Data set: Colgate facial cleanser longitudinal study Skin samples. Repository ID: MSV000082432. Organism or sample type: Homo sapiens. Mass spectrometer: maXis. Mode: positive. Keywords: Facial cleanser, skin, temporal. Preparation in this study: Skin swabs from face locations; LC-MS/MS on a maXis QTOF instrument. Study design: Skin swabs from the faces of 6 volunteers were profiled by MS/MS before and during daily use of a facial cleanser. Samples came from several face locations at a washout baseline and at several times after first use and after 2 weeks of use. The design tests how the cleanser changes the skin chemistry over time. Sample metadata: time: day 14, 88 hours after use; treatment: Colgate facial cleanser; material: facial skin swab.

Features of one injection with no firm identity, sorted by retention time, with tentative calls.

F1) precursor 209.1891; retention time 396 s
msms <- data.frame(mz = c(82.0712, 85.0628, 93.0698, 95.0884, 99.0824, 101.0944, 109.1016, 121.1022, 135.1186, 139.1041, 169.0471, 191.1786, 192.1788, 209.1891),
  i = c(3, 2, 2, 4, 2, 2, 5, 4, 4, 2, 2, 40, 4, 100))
Composition C14H25O+; not identified further. This scan alone may not settle the call.
Peak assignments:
- 93.0698 = C7H9+
- 109.1016 = C8H13+
- 121.1022 = C9H13+
- 191.1786 = C14H23+
- 209.1891 = C14H25O+ (precursor)

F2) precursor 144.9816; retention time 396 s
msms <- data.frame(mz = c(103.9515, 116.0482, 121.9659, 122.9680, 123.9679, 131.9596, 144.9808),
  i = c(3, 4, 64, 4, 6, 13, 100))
Reads as inorganic or metal-containing ion.

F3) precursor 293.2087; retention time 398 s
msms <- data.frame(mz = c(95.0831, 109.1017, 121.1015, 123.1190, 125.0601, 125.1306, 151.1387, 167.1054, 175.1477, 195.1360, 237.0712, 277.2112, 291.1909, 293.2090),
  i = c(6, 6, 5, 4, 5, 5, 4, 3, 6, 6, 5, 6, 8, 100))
Composition C16H30NaO3+; not identified further. This ion alone may not settle the call.

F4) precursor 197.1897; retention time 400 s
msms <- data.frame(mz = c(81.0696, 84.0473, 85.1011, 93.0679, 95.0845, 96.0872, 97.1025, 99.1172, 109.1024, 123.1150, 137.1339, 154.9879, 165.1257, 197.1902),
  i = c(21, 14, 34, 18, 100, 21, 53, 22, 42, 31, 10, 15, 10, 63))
Composition C13H25O+; not identified further. This scan alone may not settle the call.

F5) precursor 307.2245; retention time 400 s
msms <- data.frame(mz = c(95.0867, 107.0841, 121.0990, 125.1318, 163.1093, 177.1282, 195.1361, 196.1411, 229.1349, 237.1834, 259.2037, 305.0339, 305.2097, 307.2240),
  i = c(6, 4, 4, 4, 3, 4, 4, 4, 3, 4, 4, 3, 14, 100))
Best ion formula, uncertain: C19H31O3+. This scan alone may not settle the call.

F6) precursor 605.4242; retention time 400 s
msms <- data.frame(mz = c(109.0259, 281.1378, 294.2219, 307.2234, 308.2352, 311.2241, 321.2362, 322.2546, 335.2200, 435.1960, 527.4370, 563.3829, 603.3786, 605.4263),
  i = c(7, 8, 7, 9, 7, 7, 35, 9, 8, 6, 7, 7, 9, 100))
Best ion formula, uncertain: C30H62NaO10+. This ion alone may not settle the call.

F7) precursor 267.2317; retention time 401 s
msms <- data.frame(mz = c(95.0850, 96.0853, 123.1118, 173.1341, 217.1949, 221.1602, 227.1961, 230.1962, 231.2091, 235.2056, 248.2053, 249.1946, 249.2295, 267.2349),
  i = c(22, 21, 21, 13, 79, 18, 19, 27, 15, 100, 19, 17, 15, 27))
Tentatively the lipid FA 16:2 methyl ester (C17H30O2, [M+H]+).

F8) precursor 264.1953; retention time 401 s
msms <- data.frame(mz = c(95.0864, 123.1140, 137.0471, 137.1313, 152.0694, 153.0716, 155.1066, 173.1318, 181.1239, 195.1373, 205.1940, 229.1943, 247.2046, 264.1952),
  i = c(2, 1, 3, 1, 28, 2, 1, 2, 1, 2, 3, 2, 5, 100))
Ion C16H26NO2+, likely [M+H]+ of C16H25NO2; structure open.
Ranked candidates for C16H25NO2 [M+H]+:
- 12% 2-ethylhexyl 4-(methylamino)benzoate, CCCCC(CC)COC(=O)c1ccc(NC)cc1
- 3% octyl 4-(methylamino)benzoate, CCCCCCCCOC(=O)c1ccc(NC)cc1 (in silico)
- 85% not listed
Peak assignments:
- 95.0864 = C7H11+
- 137.1313 = C10H17+
- 152.0694 = C8H10NO2+
- 173.1318 = C13H17+
- 195.1373 = C12H19O2+
- 205.1940 = C15H25+
- 264.1952 = C16H26NO2+ (precursor)
